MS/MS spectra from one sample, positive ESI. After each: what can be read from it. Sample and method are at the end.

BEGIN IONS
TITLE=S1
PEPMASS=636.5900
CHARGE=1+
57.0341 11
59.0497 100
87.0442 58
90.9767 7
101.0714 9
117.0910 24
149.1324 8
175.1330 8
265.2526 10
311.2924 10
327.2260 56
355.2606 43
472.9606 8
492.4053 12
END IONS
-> By mass alone: 149.1324 C11H17+, 101.0714 C4H9N2O+, 87.0442 C4H7O2+, 59.0497 C3H7O+, 57.0341 C3H5O+. No formula scored well. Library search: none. Retention time: 7.5 min.

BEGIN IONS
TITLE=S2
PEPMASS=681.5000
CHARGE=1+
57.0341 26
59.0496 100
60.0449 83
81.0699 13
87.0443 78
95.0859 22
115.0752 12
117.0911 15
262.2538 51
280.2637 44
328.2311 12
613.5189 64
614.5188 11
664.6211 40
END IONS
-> By mass alone: 95.0859 C7H11+, 87.0443 C4H7O2+, 81.0699 C6H9+, 60.0449 C2H6NO+, 59.0496 C3H7O+, 57.0341 C3H5O+. No formula scored well. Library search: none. Retention time: 7.6 min.

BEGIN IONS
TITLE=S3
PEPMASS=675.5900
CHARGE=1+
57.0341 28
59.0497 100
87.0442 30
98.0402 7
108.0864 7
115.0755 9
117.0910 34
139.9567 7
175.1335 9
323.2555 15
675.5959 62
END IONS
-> By mass alone: 87.0442 C4H7O2+, 59.0497 C3H7O+, 57.0341 C3H5O+. Candidate ion formulas, none certain: C38H79N2O7+ (score 0.17, explains 82%); C41H80NaO5+ (score 0.09, explains 82%). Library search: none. Retention time: 7.6 min.

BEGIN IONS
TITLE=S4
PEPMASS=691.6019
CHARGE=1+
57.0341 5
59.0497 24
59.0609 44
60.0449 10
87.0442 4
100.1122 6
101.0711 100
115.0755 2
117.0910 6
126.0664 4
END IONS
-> By mass alone: 101.0711 C4H9N2O+, 100.1122 C6H14N+, 60.0449 C2H6NO+, 59.0609 C2H7N2+, 59.0497 C3H7O+. No formula scored well. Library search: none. Retention time: 7.6 min.

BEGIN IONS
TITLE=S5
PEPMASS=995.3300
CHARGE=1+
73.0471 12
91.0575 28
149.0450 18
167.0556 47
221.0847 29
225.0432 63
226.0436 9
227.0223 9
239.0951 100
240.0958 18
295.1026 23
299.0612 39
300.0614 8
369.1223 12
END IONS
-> Likely siloxane background ion. Retention time: 7.6 min.

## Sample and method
Species: Homo sapiens
Acquired on: Q Exactive
Extract: ethanol-water (9:1)
Method: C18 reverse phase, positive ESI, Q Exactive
Material: feces
Time: day 14
